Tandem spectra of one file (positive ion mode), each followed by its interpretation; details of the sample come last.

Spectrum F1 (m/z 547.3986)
<545.3597, 0.05> | <544.3825, 0.03> | <494.3475, 0.04> | <493.9987, 0.04> | <399.1588, 0.04> | <351.2225, 0.04> |
<324.9626, 0.03> | <324.1564, 0.07> | <323.1469, 0.33> <C17H23O6+> | <306.1407, 0.20> | <305.1382, 1.00> <C17H21O5+> | <279.1531, 0.04> |
<252.1521, 0.04> | <239.1090, 0.03> | <234.0363, 0.04> | <211.0353, 0.05> | <195.0070, 0.03> | <193.0090, 0.17> |
<163.0722, 0.04> | <114.1320, 0.07> | <113.1278, 0.13> | <83.0784, 0.03>
Annotation: [M+H]+ of C33H54O6; a weak lead is Tris(2-ethylhexyl)trimellitate, CCCCC(CC)COC(=O)c1ccc(C(=O)OCC(CC)CCCC)c(C(=O)OCC(CC)CCCC)c1 or something close to it. This scan alone may not settle the call. Observed at 7.2 min.
Structure candidates for C33H54O6 [M+H]+, most likely first: Tris(2-ethylhexyl)trimellitate, CCCCC(CC)COC(=O)c1ccc(C(=O)OCC(CC)CCCC)c(C(=O)OCC(CC)CCCC)c1, p=37% | trioctyl benzene-1,2,4-tricarboxylate, CCCCCCCCOC(=O)c1ccc(C(=O)OCCCCCCCC)c(C(=O)OCCCCCCCC)c1, p=19% | tris(2-methylheptyl) benzene-1,2,4-tricarboxylate, CCCCCC(C)COC(=O)c1ccc(C(=O)OCC(C)CCCCC)c(C(=O)OCC(C)CCCCC)c1, p=8% | CCCCCC(C)COC(=O)c1ccc(C(=O)OCCC(C)CCCC)c(C(=O)OCCCCC(C)CC)c1, p=3% | none of these, p=33%

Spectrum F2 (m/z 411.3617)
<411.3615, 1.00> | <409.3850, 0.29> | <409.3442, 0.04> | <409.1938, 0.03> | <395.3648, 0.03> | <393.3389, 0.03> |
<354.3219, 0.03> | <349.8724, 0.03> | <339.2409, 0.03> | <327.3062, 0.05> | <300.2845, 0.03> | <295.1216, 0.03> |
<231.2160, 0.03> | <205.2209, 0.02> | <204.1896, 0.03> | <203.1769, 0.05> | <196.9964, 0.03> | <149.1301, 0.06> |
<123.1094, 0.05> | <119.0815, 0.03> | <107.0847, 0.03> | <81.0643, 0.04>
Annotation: Tentative composition C29H47O+. This scan alone may not settle the call. Observed at 6.6 min.

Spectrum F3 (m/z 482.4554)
<482.4619, 0.09> | <479.2647, 0.03> | <462.0031, 0.03> | <452.8188, 0.03> | <440.8246, 0.06> | <283.1488, 0.04> |
<282.2738, 0.05> | <273.2615, 0.07> | <272.2579, 0.13> <C16H34NO2+> | <256.2510, 0.06> | <255.2432, 0.03> | <254.2488, 0.28> <C16H32NO+> |
<245.2291, 0.05> | <244.2242, 0.45> <C14H30NO2+> | <230.9700, 0.04> | <227.2186, 0.13> | <226.2146, 1.00> <C14H28NO+> | <211.0297, 0.04> |
<207.1713, 0.04> <C14H23O+> | <187.9887, 0.03> | <151.1484, 0.03> | <95.0771, 0.04>
Annotation: Likely formula C30H59NO3 ([M+H]+, ion C30H60NO3+). This scan alone may not settle the call. Observed at 7.0 min.

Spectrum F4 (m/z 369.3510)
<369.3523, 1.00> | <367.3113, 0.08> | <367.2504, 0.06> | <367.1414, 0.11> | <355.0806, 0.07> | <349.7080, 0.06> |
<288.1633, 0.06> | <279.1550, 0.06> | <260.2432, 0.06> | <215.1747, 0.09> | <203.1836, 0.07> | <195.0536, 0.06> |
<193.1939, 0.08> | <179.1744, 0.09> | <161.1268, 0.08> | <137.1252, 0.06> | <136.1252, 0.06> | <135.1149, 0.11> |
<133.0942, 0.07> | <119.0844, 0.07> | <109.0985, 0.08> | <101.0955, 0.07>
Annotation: Composition C27H45+; not identified further. This scan alone may not settle the call. Observed at 6.9 min.

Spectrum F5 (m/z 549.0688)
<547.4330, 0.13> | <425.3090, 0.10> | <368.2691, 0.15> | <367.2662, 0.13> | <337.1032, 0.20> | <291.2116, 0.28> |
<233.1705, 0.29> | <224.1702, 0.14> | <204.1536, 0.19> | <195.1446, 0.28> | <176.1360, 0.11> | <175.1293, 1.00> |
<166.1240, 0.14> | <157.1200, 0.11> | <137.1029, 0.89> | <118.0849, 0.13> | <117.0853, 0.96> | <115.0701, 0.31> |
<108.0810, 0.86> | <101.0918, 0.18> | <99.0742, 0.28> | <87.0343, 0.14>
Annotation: Fragments with one fitting formula: 118.0849 C5H12NO2+, 108.0810 C7H10N+. Observed at 6.5 min.

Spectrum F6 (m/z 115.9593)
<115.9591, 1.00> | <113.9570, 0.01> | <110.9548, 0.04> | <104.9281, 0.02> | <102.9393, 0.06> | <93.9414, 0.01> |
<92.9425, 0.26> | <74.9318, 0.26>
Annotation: Reads as inorganic or metal-containing ion. Observed at 7.5 min.

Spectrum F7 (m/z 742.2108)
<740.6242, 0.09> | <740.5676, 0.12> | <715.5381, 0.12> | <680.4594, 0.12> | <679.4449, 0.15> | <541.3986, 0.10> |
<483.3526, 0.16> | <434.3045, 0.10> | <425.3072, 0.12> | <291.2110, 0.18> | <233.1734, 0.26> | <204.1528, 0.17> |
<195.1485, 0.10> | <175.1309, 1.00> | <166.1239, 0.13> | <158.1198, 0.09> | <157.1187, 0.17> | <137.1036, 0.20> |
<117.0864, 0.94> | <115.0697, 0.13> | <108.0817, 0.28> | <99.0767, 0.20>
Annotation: Fragments with one fitting formula: 108.0817 C7H10N+. Observed at 6.6 min.

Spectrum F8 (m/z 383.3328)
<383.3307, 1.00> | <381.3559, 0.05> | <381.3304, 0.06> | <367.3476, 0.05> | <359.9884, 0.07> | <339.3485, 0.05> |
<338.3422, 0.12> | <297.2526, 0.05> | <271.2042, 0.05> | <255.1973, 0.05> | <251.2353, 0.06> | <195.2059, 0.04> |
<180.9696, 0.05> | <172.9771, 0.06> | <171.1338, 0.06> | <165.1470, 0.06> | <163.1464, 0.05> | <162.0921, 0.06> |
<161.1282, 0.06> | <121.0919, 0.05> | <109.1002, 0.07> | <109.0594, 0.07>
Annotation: Tentative composition C27H43O+. This scan alone may not settle the call. Observed at 6.6 min.

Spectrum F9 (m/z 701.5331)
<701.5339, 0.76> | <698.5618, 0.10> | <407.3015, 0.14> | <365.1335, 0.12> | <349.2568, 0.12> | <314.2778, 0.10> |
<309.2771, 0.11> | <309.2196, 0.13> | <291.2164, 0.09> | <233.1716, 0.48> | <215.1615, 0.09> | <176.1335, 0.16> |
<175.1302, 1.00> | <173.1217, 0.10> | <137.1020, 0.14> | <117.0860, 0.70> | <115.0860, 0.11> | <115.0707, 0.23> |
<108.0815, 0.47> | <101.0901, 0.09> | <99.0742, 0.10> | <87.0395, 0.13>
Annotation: Fragments with one fitting formula: 115.0860 C5H11N2O+, 108.0815 C7H10N+. Observed at 7.2 min.

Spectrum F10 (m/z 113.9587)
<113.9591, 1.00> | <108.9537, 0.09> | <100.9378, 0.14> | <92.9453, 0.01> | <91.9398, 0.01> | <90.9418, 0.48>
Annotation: Reads as inorganic or metal-containing ion. This scan alone may not settle the call. Observed at 7.6 min.

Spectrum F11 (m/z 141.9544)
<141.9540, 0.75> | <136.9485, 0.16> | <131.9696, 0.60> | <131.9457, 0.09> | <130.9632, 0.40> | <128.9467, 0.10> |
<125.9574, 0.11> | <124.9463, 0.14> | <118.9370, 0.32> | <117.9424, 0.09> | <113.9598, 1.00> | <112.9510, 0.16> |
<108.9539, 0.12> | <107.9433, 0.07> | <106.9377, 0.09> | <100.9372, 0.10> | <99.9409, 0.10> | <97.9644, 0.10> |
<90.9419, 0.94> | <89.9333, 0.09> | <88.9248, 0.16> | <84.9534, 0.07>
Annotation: Reads as inorganic or metal-containing ion. Observed at 7.6 min.

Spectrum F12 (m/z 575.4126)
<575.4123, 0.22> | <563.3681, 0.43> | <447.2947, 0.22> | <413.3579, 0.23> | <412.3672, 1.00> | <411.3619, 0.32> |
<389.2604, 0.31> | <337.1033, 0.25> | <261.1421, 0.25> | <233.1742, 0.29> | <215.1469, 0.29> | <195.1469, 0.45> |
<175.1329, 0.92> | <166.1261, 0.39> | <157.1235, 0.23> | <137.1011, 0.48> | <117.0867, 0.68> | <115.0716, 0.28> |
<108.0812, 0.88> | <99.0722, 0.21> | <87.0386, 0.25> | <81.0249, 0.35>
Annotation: Losses from the precursor: C6H10O5 to 413.3579. Fragments with one fitting formula: 108.0812 C7H10N+. Observed at 6.7 min.

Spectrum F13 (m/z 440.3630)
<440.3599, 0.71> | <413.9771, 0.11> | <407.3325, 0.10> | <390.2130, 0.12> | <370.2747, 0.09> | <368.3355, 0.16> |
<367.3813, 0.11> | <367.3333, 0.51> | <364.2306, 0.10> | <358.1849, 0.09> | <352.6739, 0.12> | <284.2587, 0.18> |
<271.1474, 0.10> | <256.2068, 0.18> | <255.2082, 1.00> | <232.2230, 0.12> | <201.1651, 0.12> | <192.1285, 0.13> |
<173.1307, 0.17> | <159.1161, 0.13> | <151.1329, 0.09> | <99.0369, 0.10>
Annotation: Ranked ion formulas (unconfirmed): C28H46N3O+ 0.38. Observed at 6.5 min.

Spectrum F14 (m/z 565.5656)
<565.5663, 1.00> <precursor> | <547.5643, 0.02> | <429.2070, 0.02> | <328.3429, 0.02> | <327.3352, 0.17> <C20H43N2O+> | <312.3064, 0.02> |
<311.3127, 0.13> | <310.3100, 0.89> <C20H40NO+> | <309.3247, 0.22> <C20H41N2+> | <300.3148, 0.02> | <299.3053, 0.24> <C18H39N2O+> | <294.0690, 0.02> |
<293.1684, 0.03> | <283.2820, 0.19> | <282.2784, 0.84> <C18H36NO+> | <281.2915, 0.12> <C18H37N2+> | <264.2666, 0.03> | <239.1432, 0.02> |
<232.8793, 0.02> | <219.1948, 0.02> | <181.1339, 0.02> | <85.0967, 0.02>
Annotation: Likely N-[2-(hexadecanoylamino)ethyl]octadecanamide, CCCCCCCCCCCCCCCCCC(=O)NCCNC(=O)CCCCCCCCCCCCCCC or a close isomer (C36H72N2O2, [M+H]+). Observed at 7.3 min.
Structure candidates for C36H72N2O2 [M+H]+, most likely first: N-[2-(hexadecanoylamino)ethyl]octadecanamide, CCCCCCCCCCCCCCCCCC(=O)NCCNC(=O)CCCCCCCCCCCCCCC, p=72% | none of these, p=28%

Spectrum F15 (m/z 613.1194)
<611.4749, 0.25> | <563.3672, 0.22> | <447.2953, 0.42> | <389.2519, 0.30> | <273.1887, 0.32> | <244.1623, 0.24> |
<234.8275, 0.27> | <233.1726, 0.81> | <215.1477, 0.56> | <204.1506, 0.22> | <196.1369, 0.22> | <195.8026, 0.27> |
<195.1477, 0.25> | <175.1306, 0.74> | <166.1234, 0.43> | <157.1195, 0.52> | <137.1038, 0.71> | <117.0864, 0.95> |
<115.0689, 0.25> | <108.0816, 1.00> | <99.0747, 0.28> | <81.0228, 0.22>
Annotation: Reads as siloxane background ion. This scan alone may not settle the call. Observed at 7.1 min.

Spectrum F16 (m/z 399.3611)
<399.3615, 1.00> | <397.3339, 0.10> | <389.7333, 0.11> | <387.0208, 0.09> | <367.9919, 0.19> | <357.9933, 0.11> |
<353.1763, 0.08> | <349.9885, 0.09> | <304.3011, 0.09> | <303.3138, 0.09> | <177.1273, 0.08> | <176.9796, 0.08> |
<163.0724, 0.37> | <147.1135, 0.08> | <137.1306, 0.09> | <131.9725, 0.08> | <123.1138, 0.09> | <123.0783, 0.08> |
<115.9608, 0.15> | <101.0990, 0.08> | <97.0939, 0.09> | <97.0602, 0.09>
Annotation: Tentative composition C28H47O+. This scan alone may not settle the call. Observed at 7.0 min.

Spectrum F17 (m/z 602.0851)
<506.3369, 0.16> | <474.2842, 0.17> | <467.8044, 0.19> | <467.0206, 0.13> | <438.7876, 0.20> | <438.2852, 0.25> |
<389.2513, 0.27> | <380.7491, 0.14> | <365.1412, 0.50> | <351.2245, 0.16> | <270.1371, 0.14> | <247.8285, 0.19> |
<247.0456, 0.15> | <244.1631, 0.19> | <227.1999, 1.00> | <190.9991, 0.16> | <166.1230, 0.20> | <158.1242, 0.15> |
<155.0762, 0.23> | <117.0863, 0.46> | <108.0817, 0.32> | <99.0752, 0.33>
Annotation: Fragments with one fitting formula: 108.0817 C7H10N+. Observed at 6.9 min.

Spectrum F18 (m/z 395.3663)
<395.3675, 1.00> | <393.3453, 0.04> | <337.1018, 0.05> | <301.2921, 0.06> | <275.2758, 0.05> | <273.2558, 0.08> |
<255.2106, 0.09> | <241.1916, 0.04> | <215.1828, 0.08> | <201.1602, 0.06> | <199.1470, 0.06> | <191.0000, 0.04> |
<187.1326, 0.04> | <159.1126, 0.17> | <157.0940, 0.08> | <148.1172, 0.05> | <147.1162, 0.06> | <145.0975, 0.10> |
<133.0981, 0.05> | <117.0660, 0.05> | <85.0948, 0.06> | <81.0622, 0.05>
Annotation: Tentative composition C29H47+. This scan alone may not settle the call. Observed at 6.7 min.

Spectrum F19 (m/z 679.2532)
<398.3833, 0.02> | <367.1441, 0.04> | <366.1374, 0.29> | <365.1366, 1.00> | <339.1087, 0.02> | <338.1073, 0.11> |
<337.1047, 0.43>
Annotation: Ranked ion formulas (unconfirmed): C40H39O10+ 0.34. Observed at 7.3 min.

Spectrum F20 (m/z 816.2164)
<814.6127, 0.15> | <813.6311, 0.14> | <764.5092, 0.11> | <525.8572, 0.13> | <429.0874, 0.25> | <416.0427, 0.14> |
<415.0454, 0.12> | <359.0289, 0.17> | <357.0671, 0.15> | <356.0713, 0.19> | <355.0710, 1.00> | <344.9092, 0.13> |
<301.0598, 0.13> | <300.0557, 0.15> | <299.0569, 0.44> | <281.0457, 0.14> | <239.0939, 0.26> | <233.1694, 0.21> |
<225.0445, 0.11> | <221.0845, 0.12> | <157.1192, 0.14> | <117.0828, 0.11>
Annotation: Reads as siloxane background ion. This scan alone may not settle the call. Observed at 6.8 min.

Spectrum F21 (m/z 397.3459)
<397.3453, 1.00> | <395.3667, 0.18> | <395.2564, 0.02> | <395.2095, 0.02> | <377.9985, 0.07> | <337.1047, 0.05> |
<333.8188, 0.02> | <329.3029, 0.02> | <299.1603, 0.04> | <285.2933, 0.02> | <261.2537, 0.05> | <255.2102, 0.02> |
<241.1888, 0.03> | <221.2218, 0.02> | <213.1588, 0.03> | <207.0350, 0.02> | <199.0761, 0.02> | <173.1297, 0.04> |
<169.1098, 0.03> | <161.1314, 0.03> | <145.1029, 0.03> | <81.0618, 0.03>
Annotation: Composition C28H45O+; not identified further. This scan alone may not settle the call. Observed at 6.8 min.

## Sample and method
Organism: Homo sapiens
Instrument: maXis
Material: skin
Clinical group: healthy
Project: DrugMetabolism
Keywords: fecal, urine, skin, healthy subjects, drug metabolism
